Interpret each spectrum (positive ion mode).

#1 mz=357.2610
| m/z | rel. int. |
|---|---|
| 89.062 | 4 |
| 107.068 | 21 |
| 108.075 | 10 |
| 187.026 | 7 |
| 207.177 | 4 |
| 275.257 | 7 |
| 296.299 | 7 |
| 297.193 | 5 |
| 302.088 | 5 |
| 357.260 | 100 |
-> Ion formula C18H38NaO5+; adduct and structure open. This ion alone may not settle the call. Retention 5.9 min.

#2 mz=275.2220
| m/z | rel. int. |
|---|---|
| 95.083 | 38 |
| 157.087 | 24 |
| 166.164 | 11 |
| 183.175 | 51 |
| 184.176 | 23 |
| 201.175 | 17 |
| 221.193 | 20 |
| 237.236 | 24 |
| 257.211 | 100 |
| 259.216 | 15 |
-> Probably MG 12:0, C15H30O4, as [M+H]+. Retention 5.8 min.

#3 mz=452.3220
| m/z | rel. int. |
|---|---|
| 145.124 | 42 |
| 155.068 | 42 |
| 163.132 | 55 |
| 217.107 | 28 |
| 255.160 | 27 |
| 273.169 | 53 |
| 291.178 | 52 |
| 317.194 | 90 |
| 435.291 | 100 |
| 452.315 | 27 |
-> Ion formula probably C22H46NO8+. This scan alone may not settle the call. Much of the strong signal is not assigned to this ion. Retention 6.0 min.

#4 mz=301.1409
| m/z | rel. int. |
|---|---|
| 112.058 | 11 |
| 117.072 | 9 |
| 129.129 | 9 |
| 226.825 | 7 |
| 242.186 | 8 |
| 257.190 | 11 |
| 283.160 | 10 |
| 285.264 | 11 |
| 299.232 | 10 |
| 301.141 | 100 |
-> Ion formula probably C16H22NaO4+. This scan alone may not settle the call. Retention 6.2 min.

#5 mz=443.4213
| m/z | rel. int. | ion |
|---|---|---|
| 324.327 | 100 | C21H42NO+ |
| 325.328 | 29 |  |
| 326.332 | 5 |  |
| 363.312 | 20 |  |
| 364.317 | 8 |  |
| 443.422 | 50 | C26H55N2O3+ precursor |
-> Ion formula probably C26H55N2O3+. This scan alone may not settle the call. Retention 6.1 min.

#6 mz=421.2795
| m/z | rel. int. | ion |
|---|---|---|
| 89.061 | 17 |  |
| 90.062 | 6 |  |
| 101.099 | 8 |  |
| 133.089 | 6 |  |
| 145.122 | 100 | C8H17O2+ |
| 146.125 | 9 |  |
| 242.170 | 7 |  |
| 277.165 | 7 | C13H25O6+ |
| 303.178 | 20 | C15H27O6+ |
| 324.174 | 12 |  |
-> Ion formula probably C21H41O8+. Retention 5.8 min.
Structure candidates for C21H40O8 [M+H]+, most likely first: bis[2-(2-butoxyethoxy)ethyl] pentanedioate, CCCCOCCOCCOC(=O)CCCC(=O)OCCOCCOCCCC, p=0.14; bis[2-(2-butoxyethoxy)ethyl] 2,2-dimethylpropanedioate, CCCCOCCOCCOC(=O)C(C)(C)C(=O)OCCOCCOCCCC, p=0.09; bis[2-(2-butoxyethoxy)ethyl] 2-methylbutanedioate, CCCCOCCOCCOC(=O)CC(C)C(=O)OCCOCCOCCCC, p=0.08; bis[2-(2-butoxyethoxy)ethyl] 2-ethylpropanedioate, CCCCOCCOCCOC(=O)C(CC)C(=O)OCCOCCOCCCC, p=0.06; C#CCOCCOCCOCCOCCOCCOCCOCCOCCCC, p=0.05; something else, p=0.58

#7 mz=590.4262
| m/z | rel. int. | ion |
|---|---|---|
| 121.066 | 5 | C8H9O+ |
| 133.087 | 10 |  |
| 165.090 | 3 | C10H13O2+ |
| 177.114 | 5 |  |
| 247.207 | 12 | C17H27O+ |
| 248.209 | 7 |  |
| 291.232 | 19 | C19H31O2+ |
| 573.398 | 26 | C31H57O9+ (NH3 lost) |
| 574.401 | 7 |  |
| 590.427 | 100 | C31H60NO9+ precursor |
-> C31H60NO9+; most likely C31H56O9 as [M+NH4]+. No structure assigned. Retention 6.4 min.
Structure candidates for C31H56O9 [M+NH4]+, most likely first: CCCCCCC(C)(C)c1ccc(OCCOCCOCCOCCOCCOCCOCCOCCO)cc1, p=0.19; CCCCCCCCCc1ccc(OCCOCCOCCOCCOCCOCCOCCOCCO)cc1, p=0.18; something else, p=0.63

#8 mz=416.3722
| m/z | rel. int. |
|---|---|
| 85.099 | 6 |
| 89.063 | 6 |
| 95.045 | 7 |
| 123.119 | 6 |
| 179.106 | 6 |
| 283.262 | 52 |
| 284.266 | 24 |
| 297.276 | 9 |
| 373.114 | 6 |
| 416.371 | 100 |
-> Ion formula probably C24H50NO4+. Retention 6.3 min.

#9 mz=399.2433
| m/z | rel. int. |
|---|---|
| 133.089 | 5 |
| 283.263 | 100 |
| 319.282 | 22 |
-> Ion formula probably C18H39O7S+. This ion alone may not settle the call. Much of the strong signal is not assigned to this ion. Retention 6.0 min.

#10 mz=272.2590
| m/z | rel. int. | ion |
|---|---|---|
| 95.085 | 29 | C7H11+ |
| 125.133 | 13 | C9H17+ |
| 207.211 | 11 | C15H27+ (CH7NO2 lost) |
| 232.127 | 10 |  |
| 237.181 | 8 |  |
| 270.311 | 11 |  |
| 272.258 | 100 | C16H34NO2+ precursor |
-> Ion formula probably C16H34NO2+. Retention 6.1 min.

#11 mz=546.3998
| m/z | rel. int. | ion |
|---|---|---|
| 133.087 | 17 |  |
| 165.091 | 10 | C10H13O2+ |
| 177.109 | 9 |  |
| 247.204 | 12 | C17H27O+ |
| 248.212 | 8 | C17H28O+• |
| 291.229 | 26 |  |
| 403.233 | 8 | C20H35O8+ |
| 529.374 | 45 | C29H53O8+ (NH3 lost) |
| 530.372 | 16 | C28H52NO8+ (CH4 lost) |
| 546.399 | 100 | C29H56NO8+ precursor |
-> Ion formula probably C29H56NO8+. Retention 6.4 min.

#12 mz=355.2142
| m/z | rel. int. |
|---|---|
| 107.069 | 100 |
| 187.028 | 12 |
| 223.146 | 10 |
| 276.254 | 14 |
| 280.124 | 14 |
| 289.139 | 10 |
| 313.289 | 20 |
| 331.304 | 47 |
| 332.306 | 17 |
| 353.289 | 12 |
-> Ion formula probably C16H35O6S+. This scan alone may not settle the call. Retention 5.9 min.

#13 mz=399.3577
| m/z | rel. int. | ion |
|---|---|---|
| 296.293 | 100 | C19H38NO+ |
| 297.294 | 18 |  |
| 399.353 | 16 | C23H47N2O3+ precursor |
-> Likely pendecamaine, CCCCCCCCCCCCCCCC(=O)NCCC[N+](C)(C)CC(=O)[O-] or a close isomer (C23H46N2O3, [M+H]+). This scan alone may not settle the call. Retention 5.9 min.
Structure candidates for C23H46N2O3 [M+H]+, most likely first: pendecamaine, CCCCCCCCCCCCCCCC(=O)NCCC[N+](C)(C)CC(=O)[O-], p=0.75; something else, p=0.25

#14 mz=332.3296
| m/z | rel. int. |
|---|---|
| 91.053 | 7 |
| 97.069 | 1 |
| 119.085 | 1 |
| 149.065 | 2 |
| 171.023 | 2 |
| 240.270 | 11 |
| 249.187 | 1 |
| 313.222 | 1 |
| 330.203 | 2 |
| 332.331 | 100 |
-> [M]+ of C23H42N: Benzyl-dimethyl-tetradecylammonium, CCCCCCCCCCCCCC[N+](C)(C)Cc1ccccc1, or an isomer much like it. Retention 6.2 min.

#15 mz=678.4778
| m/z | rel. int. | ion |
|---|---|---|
| 101.073 | 4 |  |
| 131.072 | 7 |  |
| 133.084 | 5 |  |
| 175.097 | 6 | C8H15O4+ |
| 177.116 | 6 | C11H15NO+• |
| 247.208 | 5 |  |
| 291.233 | 8 | C19H31O2+ |
| 661.453 | 16 | C35H65O11+ (NH3 lost) |
| 662.442 | 8 | C34H64NO11+ (CH4 lost) |
| 678.477 | 100 | C35H68NO11+ precursor |
-> Ion formula probably C35H68NO11+. Retention 6.3 min.

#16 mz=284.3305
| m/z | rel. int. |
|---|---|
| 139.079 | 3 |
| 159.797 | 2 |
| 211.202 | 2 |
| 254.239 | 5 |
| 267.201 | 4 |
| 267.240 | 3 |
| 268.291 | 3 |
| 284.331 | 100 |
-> Ion formula probably C19H42N+. Retention 6.1 min.

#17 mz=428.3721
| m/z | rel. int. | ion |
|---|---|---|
| 309.280 | 76 | C20H37O2+ |
| 310.280 | 19 |  |
| 428.373 | 100 | C25H50NO4+ precursor |
-> Ion formula C25H50NO4+; adduct and structure open. This scan alone may not settle the call. Retention 6.1 min.
Structure candidates for C25H50NO4 [M]+, most likely first: CCCCCCCCC=CCCCCCCCC(=O)OCC[N+](C)(CCO)CCO, p=0.10; CCCCCCCCCCCCCCCC(CC(=O)OCC[N+](C)(C)C)OC(C)=O (in silico), p=0.05; something else, p=0.85

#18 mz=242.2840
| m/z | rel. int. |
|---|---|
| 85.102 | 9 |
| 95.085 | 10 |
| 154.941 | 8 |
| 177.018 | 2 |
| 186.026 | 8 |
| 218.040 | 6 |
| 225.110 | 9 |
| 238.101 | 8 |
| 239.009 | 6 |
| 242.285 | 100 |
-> Ion formula C16H36N+; adduct and structure open. Retention 5.9 min.

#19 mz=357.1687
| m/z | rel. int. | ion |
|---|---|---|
| 101.062 | 9 |  |
| 119.048 | 100 | C8H7O+ |
| 188.912 | 10 |  |
| 191.114 | 9 |  |
| 219.109 | 9 |  |
| 221.005 | 12 |  |
| 237.108 | 50 |  |
| 239.124 | 10 |  |
| 322.097 | 11 |  |
| 327.198 | 9 |  |
-> Ion formula probably C21H25O5+. This scan alone may not settle the call. Retention 5.5 min.

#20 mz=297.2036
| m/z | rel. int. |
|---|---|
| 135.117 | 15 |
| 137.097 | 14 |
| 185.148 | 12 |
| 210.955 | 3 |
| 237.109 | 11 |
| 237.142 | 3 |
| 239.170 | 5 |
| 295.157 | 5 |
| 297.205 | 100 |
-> Ion formula C15H30NaO4+; adduct and structure open. This ion alone may not settle the call. Retention 5.8 min.

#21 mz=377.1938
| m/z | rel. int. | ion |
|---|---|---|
| 95.088 | 11 |  |
| 119.045 | 11 |  |
| 127.041 | 11 |  |
| 183.147 | 13 |  |
| 287.238 | 12 |  |
| 297.241 | 100 | C16H34NaO3+ (SO3 lost) |
| 298.234 | 16 |  |
| 299.243 | 10 |  |
| 338.116 | 11 |  |
| 375.219 | 10 |  |
-> C16H34NaO6S+; most likely C16H34O6S as [M+Na]+. No structure assigned. This scan alone may not settle the call. Retention 5.9 min.
Structure candidates for C16H34O6S [M+Na]+, most likely first: 2-(2-dodecoxyethoxy)ethyl hydrogen sulfate, CCCCCCCCCCCCOCCOCCOS(=O)(=O)O, p=0.38; something else, p=0.62

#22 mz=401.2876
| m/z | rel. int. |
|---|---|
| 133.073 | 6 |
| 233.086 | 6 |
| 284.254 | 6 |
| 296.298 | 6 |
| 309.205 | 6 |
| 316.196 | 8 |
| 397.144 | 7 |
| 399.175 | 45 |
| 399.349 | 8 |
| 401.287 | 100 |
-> Ion formula C20H42NaO6+; adduct and structure open. This ion alone may not settle the call. Retention 5.9 min.

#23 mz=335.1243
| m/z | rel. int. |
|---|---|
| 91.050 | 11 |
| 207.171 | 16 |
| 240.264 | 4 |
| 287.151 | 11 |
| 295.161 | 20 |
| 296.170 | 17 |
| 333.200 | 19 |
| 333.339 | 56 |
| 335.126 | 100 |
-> Ion formula probably C19H20NaO4+. This ion alone may not settle the call. Much of the strong signal is not assigned to this ion. Retention 6.2 min.

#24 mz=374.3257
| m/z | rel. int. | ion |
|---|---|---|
| 237.108 | 3 |  |
| 255.231 | 100 | C16H31O2+ |
| 256.232 | 10 |  |
| 374.323 | 99 | C21H44NO4+ precursor |
-> Ion formula probably C21H44NO4+. This scan alone may not settle the call. Retention 5.5 min.

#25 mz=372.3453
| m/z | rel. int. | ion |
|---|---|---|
| 93.067 | 4 |  |
| 190.948 | 4 |  |
| 191.179 | 4 | C14H23+ |
| 227.126 | 4 |  |
| 283.261 | 100 | C18H35O2+ (C4H11NO lost) |
| 284.269 | 12 |  |
| 299.256 | 7 | C18H35O3+ (C4H11N lost) |
| 310.285 | 4 |  |
| 336.321 | 4 |  |
| 372.347 | 88 | C22H46NO3+ precursor |
-> Ion formula probably C22H46NO3+. Retention 6.1 min.

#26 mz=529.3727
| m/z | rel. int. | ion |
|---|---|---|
| 89.060 | 25 |  |
| 133.087 | 35 |  |
| 134.088 | 18 |  |
| 177.113 | 29 |  |
| 209.115 | 20 | C12H17O3+ |
| 247.204 | 42 | C17H27O+ |
| 291.229 | 25 |  |
| 292.238 | 19 | C19H32O2+• |
| 403.235 | 48 | C20H35O8+ |
| 529.372 | 100 | C29H53O8+ precursor |
-> Ion formula probably C29H53O8+. Retention 6.4 min.
Structure candidates for C29H52O8 [M+H]+, most likely first: CCCCCCCCCc1ccc(OCCOCCOCCOCCOCCOCCOCCO)cc1, p=0.31; CC(C)CCCCCCc1ccc(OCCOCCOCCOCCOCCOCCOCCO)cc1, p=0.03; something else, p=0.66

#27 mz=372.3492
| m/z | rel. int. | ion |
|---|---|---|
| 155.080 | 7 |  |
| 172.947 | 7 |  |
| 226.891 | 6 |  |
| 283.264 | 100 | C18H35O2+ (C4H11NO lost) |
| 284.266 | 15 |  |
| 310.308 | 13 | C20H40NO+ (C2H6O2 lost) |
| 355.228 | 7 |  |
| 369.159 | 11 |  |
| 370.331 | 7 |  |
| 372.348 | 96 | C22H46NO3+ precursor |
-> Tentatively 2-hexadecanoyloxyethyl-(2-hydroxyethyl)-dimethylazanium, CCCCCCCCCCCCCCCC(=O)OCC[N+](C)(C)CCO or a related isomer (C22H46NO3, [M]+). Retention 6.1 min.
Structure candidates for C22H46NO3 [M]+, most likely first: 2-hexadecanoyloxyethyl-(2-hydroxyethyl)-dimethylazanium, CCCCCCCCCCCCCCCC(=O)OCC[N+](C)(C)CCO, p=0.58; something else, p=0.42

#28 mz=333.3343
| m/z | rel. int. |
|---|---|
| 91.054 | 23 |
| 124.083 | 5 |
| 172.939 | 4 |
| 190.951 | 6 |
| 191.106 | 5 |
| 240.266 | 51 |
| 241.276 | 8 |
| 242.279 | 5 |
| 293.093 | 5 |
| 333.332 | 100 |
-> Ion formula C23H42N+; adduct and structure open. The selected precursor is its M+1 isotope peak. Retention 6.1 min.

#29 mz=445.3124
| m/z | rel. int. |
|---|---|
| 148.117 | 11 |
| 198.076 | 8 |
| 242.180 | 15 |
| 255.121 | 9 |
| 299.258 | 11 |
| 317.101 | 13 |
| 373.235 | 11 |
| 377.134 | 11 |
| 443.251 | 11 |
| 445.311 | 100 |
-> Ion formula C22H46NaO7+; adduct and structure open. This ion alone may not settle the call. Retention 5.9 min.

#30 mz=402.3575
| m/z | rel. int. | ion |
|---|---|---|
| 283.263 | 85 | C18H35O2+ |
| 284.266 | 16 |  |
| 402.357 | 100 | C23H48NO4+ precursor |
-> Likely 2-hexadecanoyloxyethyl-bis(2-hydroxyethyl)-methylazanium, CCCCCCCCCCCCCCCC(=O)OCC[N+](C)(CCO)CCO or a close isomer (C23H48NO4, [M]+). Retention 6.0 min.
Structure candidates, most likely first: 2-hexadecanoyloxyethyl-bis(2-hydroxyethyl)-methylazanium, CCCCCCCCCCCCCCCC(=O)OCC[N+](C)(CCO)CCO as [M]+, p=0.70; 2-[2-[2-(methylamino)ethoxy]ethoxy]ethyl hexadecanoate, CCCCCCCCCCCCCCCC(=O)OCCOCCOCCNC as [M+H]+, p=0.03; something else, p=0.27

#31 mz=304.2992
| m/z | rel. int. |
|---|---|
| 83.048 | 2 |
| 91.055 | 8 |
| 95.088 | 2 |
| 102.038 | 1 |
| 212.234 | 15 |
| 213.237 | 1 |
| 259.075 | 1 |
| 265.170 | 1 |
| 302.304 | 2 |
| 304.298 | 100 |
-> Ion formula C21H38N+; adduct and structure open. This scan alone may not settle the call. Retention 5.6 min.

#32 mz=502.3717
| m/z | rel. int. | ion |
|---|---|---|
| 121.065 | 12 | C8H9O+ |
| 133.083 | 9 |  |
| 165.090 | 14 | C10H13O2+ |
| 177.109 | 12 |  |
| 247.208 | 16 |  |
| 291.233 | 15 |  |
| 359.208 | 31 | C18H31O7+ |
| 485.347 | 100 | C27H49O7+ (NH3 lost) |
| 486.350 | 30 |  |
| 502.374 | 71 | C27H52NO7+ precursor |
-> Ion formula probably C27H52NO7+. This ion alone may not settle the call. Retention 6.4 min.

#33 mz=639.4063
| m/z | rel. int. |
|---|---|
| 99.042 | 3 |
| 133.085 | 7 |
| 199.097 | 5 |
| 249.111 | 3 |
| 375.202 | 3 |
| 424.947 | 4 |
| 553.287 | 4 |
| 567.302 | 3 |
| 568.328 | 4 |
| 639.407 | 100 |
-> Ion formula probably C33H60NaO10+. This ion alone may not settle the call. Retention 6.3 min.

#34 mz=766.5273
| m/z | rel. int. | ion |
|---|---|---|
| 131.071 | 6 | C6H11O3+ |
| 133.086 | 26 | C6H13O3+ |
| 177.115 | 12 | C11H15NO+• |
| 219.130 | 9 |  |
| 221.135 | 7 |  |
| 247.206 | 36 | C17H27O+ |
| 273.227 | 7 |  |
| 291.233 | 31 | C19H31O2+ |
| 749.499 | 10 | C39H73O13+ (NH3 lost) |
| 766.528 | 100 | C39H76NO13+ precursor |
-> Ion formula probably C39H76NO13+. Retention 6.3 min.

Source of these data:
Organism: Homo sapiens
Acquired on: maXis
Preparation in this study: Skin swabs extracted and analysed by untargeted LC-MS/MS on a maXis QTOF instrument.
Material: skin swab
Clinical group: healthy
Title: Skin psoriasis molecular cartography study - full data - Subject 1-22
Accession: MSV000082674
